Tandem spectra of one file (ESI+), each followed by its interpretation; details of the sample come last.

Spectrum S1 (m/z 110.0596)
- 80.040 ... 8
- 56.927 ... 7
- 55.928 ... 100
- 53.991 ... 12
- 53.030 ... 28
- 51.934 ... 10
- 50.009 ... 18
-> Composition C6H8NO+; not identified further. Much of the strong signal is not assigned to this ion. tR 0.4 min.

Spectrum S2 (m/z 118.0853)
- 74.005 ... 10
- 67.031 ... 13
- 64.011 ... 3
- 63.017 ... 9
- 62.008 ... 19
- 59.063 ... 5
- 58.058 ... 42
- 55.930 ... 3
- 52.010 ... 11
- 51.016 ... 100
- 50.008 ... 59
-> Ion formula probably C5H12NO2+. A better scan would help confirm this. Much of the strong signal is not assigned to this ion. tR 0.4 min.

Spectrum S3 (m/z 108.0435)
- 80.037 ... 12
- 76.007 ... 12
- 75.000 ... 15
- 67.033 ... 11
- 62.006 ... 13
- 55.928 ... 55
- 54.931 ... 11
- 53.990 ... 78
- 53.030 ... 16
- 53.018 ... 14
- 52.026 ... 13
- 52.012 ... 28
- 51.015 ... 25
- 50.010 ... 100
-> Ion formula probably C6H6NO+. A better scan would help confirm this. Much of the strong signal is not assigned to this ion. tR 0.4 min.

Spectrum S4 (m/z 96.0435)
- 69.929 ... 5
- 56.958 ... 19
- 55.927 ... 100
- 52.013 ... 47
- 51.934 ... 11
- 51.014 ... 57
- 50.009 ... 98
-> Ion formula probably C5H6NO+. A better scan would help confirm this. Much of the strong signal is not assigned to this ion. tR 0.4 min.

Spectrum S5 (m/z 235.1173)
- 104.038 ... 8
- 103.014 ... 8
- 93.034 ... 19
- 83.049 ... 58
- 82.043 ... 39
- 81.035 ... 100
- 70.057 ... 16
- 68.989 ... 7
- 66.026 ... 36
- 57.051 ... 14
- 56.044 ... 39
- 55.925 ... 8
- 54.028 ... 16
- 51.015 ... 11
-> Tentatively Cyclo(his-pro), O=C1C(Cc2cnc[nH]2)N=C(O)C2CCCN12 or a related isomer (C11H14N4O2, [M+H]+). Class: Carboxylic acids and derivatives. A better scan would help confirm this. tR 0.4 min.
Assigned peaks: 81.035 C5H5O+; 83.049 C5H7O+; 93.034 C6H5O+
Ranked candidates for C11H14N4O2 [M+H]+: Cyclo(his-pro), O=C1C(Cc2cnc[nH]2)N=C(O)C2CCCN12 (32%); none of these (68%)

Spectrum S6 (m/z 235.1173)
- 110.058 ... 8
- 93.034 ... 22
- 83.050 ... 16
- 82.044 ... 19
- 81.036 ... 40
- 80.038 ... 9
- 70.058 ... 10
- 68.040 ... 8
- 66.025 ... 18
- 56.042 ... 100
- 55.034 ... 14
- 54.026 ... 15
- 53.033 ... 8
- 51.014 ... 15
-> Composition C11H15N4O2+; not identified further. A better scan would help confirm this. Much of the strong signal is not assigned to this ion. tR 0.4 min.

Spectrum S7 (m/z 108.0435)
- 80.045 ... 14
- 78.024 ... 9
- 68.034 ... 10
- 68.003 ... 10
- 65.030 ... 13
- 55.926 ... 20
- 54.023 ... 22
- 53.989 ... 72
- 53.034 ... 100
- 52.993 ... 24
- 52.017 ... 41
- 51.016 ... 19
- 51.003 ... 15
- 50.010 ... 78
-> Composition C6H6NO+; not identified further. A better scan would help confirm this. Much of the strong signal is not assigned to this ion. tR 0.4 min.

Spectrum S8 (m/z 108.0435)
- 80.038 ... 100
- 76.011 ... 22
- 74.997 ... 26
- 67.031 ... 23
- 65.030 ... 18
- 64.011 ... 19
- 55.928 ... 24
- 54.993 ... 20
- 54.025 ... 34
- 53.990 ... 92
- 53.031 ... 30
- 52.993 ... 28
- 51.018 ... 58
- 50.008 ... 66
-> Composition C6H6NO+; not identified further. A better scan would help confirm this. Much of the strong signal is not assigned to this ion. tR 0.4 min.

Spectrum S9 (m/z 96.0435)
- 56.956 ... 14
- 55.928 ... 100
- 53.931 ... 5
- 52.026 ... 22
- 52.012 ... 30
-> Ion formula probably C5H6NO+. A better scan would help confirm this. Much of the strong signal is not assigned to this ion. tR 0.5 min.

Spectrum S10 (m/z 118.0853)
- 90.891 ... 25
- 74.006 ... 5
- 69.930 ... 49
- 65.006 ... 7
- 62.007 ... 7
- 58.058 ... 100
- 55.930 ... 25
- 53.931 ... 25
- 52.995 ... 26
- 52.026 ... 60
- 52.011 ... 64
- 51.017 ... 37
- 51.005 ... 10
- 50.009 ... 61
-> Ion formula probably C5H12NO2+. Much of the strong signal is not assigned to this ion. tR 0.5 min.

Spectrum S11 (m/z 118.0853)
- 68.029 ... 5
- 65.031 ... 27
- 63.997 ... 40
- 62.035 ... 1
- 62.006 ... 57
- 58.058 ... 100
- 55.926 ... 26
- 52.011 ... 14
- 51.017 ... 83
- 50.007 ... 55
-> Ion formula probably C5H12NO2+. A better scan would help confirm this. Much of the strong signal is not assigned to this ion. tR 0.4 min.

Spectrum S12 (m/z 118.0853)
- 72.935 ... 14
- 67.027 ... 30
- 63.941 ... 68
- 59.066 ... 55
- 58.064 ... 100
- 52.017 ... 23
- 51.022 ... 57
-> Ion formula probably C5H12NO2+. tR 0.3 min.
Assigned peaks: 51.022 C4H3+ (loss of CH9NO2); 52.017 C3H2N+ (loss of C2H10O2); 58.064 C3H8N+ (loss of C2H4O2)

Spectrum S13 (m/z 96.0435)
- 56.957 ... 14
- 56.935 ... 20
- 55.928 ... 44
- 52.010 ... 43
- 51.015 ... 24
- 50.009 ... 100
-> Ion formula probably C5H6NO+. A better scan would help confirm this. Much of the strong signal is not assigned to this ion. tR 0.4 min.

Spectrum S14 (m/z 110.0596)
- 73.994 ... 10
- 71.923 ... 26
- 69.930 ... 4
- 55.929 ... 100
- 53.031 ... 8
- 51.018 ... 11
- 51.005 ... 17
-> Composition C6H8NO+; not identified further. Much of the strong signal is not assigned to this ion. tR 0.5 min.

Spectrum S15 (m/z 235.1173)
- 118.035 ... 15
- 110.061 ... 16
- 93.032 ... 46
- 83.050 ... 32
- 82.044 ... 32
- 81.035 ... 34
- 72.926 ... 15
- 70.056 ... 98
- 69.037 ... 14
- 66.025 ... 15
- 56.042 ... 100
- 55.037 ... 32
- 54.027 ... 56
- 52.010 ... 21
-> Composition C11H15N4O2+; not identified further. A better scan would help confirm this. Much of the strong signal is not assigned to this ion. tR 0.4 min.

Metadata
Organism: Antarctic bacteria
Mass spectrometer: Agilent QTOF
Medium: IMA
Treatment: lipopolysaccharide (LPS)
Dataset: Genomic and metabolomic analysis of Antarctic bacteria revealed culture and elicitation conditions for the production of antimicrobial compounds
Keywords: Metabolome, Antarctic, Bacteria
MassIVE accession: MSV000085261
